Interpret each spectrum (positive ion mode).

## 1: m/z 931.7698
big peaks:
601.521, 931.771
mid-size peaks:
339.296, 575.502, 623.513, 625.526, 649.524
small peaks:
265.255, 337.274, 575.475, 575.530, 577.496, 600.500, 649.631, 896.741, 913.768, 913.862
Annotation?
C61H103O6+; most likely C61H102O6 as [M+H]+. No structure assigned. Class: Glycerolipids. Eluted at 10.2 min.
Peaks:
265.255 C18H33O+
337.274 C21H37O3+
575.502 C37H67O4+
575.530 C34H71O6+
577.496 C40H65O2+
601.521 C39H69O4+
649.524 C43H69O4+
649.631 C46H81O+
913.768 C61H101O5+ loss of H2O
931.771 C61H103O6+ (precursor)

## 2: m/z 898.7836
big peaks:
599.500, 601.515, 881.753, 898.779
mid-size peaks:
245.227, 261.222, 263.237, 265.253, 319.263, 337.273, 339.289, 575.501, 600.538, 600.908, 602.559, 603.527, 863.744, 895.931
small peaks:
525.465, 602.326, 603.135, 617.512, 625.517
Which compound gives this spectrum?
Composition C57H104NO6+; not identified further. Eluted at 10.2 min.

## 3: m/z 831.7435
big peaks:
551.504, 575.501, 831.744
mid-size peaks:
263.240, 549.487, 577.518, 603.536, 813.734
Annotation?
Composition C53H99O6+; not identified further. Class: Glycerolipids. Eluted at 10.4 min.
Peaks:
549.487 C35H65O4+
551.504 C35H67O4+
577.518 C37H69O4+
603.536 C39H71O4+
813.734 C53H97O5+ loss of H2O
831.744 C53H99O6+ (precursor)

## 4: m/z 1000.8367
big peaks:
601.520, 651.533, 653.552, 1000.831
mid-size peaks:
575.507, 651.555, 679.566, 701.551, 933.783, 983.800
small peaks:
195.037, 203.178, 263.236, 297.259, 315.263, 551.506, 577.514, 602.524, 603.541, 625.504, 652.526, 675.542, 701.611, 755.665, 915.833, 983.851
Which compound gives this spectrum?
Composition C65H110NO6+; not identified further. Class: Glycerolipids. A better scan would help confirm this. Eluted at 10.4 min.
Peaks:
297.259 C22H33+
551.506 C35H67O4+
575.507 C37H67O4+
601.520 C39H69O4+
651.533 C43H71O4+
653.552 C43H73O4+
679.566 C45H75O4+
701.551 C47H73O4+
701.611 C45H81O5+
933.783 C60H103NO6+•
1000.831 C65H110NO6+ (precursor)

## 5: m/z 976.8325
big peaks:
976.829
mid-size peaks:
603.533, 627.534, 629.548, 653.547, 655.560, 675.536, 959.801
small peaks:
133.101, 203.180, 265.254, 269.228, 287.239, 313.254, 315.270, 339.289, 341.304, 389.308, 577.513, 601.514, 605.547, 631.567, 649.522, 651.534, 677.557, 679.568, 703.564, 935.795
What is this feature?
Composition C63H110NO6+; not identified further. Class: Glycerolipids. Eluted at 10.5 min.
Peaks:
133.101 C10H13+
203.180 C15H23+
265.254 C18H33O+
269.228 C20H29+
287.239 C20H31O+
313.254 C22H33O+
315.270 C22H35O+
339.289 C21H39O3+
341.304 C21H41O3+
603.533 C39H71O4+
627.534 C41H71O4+
629.548 C41H73O4+
631.567 C41H75O4+
649.522 C43H69O4+
651.534 C43H71O4+
675.536 C45H71O4+
679.568 C45H75O4+
703.564 C47H75O4+
976.829 C63H110NO6+ (precursor)

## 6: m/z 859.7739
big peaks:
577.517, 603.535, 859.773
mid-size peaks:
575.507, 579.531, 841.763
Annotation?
Composition C55H103O6+; not identified further. Eluted at 10.6 min.

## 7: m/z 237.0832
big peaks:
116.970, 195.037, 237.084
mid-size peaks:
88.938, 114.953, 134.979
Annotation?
Probably not a sample metabolite as such: calcium adduct ion, CaC8H21O3S+. Eluted at 10.7 min.

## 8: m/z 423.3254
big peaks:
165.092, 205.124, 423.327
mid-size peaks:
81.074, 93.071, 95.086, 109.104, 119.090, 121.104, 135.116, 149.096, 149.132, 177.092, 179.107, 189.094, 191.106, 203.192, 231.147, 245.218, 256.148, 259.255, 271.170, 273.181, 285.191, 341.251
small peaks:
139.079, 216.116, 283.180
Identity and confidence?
Tentative composition C29H43O2+. A better scan would help confirm this. Eluted at 10.8 min.
Peaks:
95.086 C7H11+
149.096 C10H13O+
149.132 C11H17+
165.092 C10H13O2+
177.092 C11H13O2+
179.107 C11H15O2+
191.106 C12H15O2+
205.124 C13H17O2+
271.170 C18H23O2+
423.327 C29H43O2+ (precursor)
Candidates, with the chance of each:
Vatiquinone, CC(C)=CCCC(C)=CCCC(C)=CCCC(C)(O)CCC1=C(C)C(=O)C(C)=C(C)C1=O as [M+H-H2O]+, p=0.23
CC(C)=CCCC(C)=CC=CC(C)=CCCC1(C)CCc2c(C)c(O)c(C)c(C)c2O1 as [M+H]+, p=0.07
none of these, p=0.70

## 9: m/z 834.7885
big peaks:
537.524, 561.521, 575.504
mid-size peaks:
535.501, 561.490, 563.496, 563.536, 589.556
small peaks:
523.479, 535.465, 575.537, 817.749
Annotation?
Tentative composition C53H104NO5+. A better scan would help confirm this. Eluted at 10.8 min.

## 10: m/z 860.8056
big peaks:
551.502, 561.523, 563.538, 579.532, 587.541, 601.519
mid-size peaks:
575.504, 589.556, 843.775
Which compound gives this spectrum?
Composition C55H106NO5+; not identified further. Eluted at 10.8 min.

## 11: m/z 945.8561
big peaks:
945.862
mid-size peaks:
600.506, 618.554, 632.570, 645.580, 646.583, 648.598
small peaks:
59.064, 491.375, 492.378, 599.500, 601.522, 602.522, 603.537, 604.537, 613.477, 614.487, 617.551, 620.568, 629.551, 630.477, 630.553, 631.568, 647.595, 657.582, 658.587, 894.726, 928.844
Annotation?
Tentative composition C59H113N2O6+. This ion alone may not settle the call. Eluted at 10.9 min.
Peaks:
491.375 C30H51O5+
599.500 C34H67N2O6+
601.522 C39H69O4+
603.537 C39H71O4+
631.568 C41H75O4+
648.598 C41H78NO4+
945.862 C59H113N2O6+ (precursor)

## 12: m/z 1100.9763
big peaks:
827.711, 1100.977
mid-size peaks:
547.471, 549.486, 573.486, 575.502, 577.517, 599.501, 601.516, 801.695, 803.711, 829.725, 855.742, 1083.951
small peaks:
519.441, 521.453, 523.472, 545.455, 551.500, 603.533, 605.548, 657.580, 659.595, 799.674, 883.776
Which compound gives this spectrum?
Tentative composition C69H130NO8+. Eluted at 10.9 min.

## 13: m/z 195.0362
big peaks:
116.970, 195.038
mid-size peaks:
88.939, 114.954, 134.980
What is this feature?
Likely inorganic or metal-containing ion. Eluted at 10.9 min.

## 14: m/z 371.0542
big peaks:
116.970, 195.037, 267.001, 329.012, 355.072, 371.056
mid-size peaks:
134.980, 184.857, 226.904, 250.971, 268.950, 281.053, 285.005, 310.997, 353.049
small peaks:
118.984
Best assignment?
Likely metal adduct ion. Eluted at 10.9 min.

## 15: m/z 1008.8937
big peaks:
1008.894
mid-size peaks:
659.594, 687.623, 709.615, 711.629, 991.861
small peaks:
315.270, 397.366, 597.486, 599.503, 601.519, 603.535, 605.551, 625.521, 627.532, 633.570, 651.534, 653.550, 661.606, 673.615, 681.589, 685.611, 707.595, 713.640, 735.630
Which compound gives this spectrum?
Composition C65H118NO6+; not identified further. Eluted at 11.0 min.

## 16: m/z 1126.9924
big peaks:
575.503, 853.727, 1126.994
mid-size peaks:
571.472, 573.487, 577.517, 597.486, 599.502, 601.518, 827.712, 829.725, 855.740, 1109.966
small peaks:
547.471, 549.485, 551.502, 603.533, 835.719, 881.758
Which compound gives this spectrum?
Tentative composition C71H132NO8+. Class: Glycerolipids. Eluted at 11.0 min.
Peaks:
827.712 C53H95O6+
829.725 C53H97O6+
853.727 C55H97O6+
881.758 C57H101O6+
1109.966 C71H129O8+ loss of NH3
1126.994 C71H132NO8+ (precursor)

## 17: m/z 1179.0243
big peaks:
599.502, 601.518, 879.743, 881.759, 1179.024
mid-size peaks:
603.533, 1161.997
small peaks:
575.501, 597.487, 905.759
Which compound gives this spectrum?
Tentative composition C75H136NO8+. Eluted at 11.0 min.
Peaks:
879.743 C57H99O6+
881.759 C57H101O6+
905.759 C59H101O6+
1161.997 C75H133O8+ loss of NH3
1179.024 C75H136NO8+ (precursor)
Candidates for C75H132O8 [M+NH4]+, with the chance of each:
CCC=CCC=CCC=CCCCCCCCC(=O)OC(COC(=O)CCCCCCCC=CCC=CCCCCC)COC(=O)CCCCCC(CCCCCCCCCCC)OC(=O)CCCCCCCC=CCCCCCCCC (in silico), p=0.11
none of these, p=0.89

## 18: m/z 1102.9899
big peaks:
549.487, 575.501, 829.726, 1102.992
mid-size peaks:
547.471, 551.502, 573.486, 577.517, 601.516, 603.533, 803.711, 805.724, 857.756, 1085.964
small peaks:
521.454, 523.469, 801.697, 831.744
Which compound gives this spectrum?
Tentative composition C69H132NO8+. Eluted at 11.1 min.

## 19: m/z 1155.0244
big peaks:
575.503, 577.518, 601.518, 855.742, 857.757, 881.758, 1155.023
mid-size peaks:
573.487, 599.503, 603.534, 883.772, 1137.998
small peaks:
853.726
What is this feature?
[M+NH4]+ of C73H132O8; a weak lead is CCCCCC=CCC=CCCCCCCCC(=O)OCC(COC(=O)CCCCCCCC=CCC=CCCCCC)OC(=O)CCCCCC(CCCCCCCCCCC)OC(=O)CCCCCCCCCCCCCCC or something close to it. Class: Glycerolipids. Eluted at 11.1 min.
Peaks:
853.726 C55H97O6+
855.742 C55H99O6+
857.757 C55H101O6+
881.758 C57H101O6+
883.772 C57H103O6+
1137.998 C73H133O8+ loss of NH3
1155.023 C73H136NO8+ (precursor)
Candidates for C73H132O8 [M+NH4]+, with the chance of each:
CCCCCC=CCC=CCCCCCCCC(=O)OCC(COC(=O)CCCCCCCC=CCC=CCCCCC)OC(=O)CCCCCCCC(CCCCCCCCC)OC(=O)CCCCCCCCCCCCCCC, p=0.22
CCCCCC=CCC=CCCCCCCCC(=O)OCC(COC(=O)CCCCCCCC=CCC=CCCCCC)OC(=O)CCCCCC(CCCCCCCCCCC)OC(=O)CCCCCCCCCCCCCCC, p=0.18
CCCCCC=CCC=CCCCCCCCC(=O)OCC(COC(=O)CCCCCCCC=CCC=CCCCCC)OC(=O)CCCC(CCCCCCCCCCCCC)OC(=O)CCCCCCCCCCCCCCC, p=0.13
none of these, p=0.47

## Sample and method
Organism or sample type: Rattus norvegicus
Method: QTOF positive mode
Material: mammary gland fat pad
Study: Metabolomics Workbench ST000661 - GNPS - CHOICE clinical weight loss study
